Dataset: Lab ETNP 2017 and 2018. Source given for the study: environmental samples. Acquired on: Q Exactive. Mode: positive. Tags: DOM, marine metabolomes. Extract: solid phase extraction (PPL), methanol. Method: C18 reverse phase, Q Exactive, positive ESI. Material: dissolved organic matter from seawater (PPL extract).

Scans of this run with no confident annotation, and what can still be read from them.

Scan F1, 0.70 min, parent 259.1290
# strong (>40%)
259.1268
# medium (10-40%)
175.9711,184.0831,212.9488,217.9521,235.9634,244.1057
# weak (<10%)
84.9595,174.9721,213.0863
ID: Mass differences fit C2H6O to 213.0863.

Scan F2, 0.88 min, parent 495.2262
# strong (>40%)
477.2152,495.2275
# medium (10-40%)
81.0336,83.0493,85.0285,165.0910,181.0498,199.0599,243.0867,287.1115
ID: Mass differences fit H2O to 477.2152. Ranked ion formulas (unconfirmed): C22H39O10S+ 0.63. If C22H39O10S+: assigned ions: 477.2152 C22H37O9S+, 243.0867 C11H15O6+, 199.0599 C9H11O5+, 181.0498 C9H9O4+, 165.0910 C10H13O2+, 85.0285 C4H5O2+, 83.0493 C5H7O+, 81.0336 C5H5O+.

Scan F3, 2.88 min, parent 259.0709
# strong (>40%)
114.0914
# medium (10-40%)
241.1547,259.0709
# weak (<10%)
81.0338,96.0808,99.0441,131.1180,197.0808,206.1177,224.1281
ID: Small ions: 96.0808 C6H10N+, 81.0338 C5H5O+.
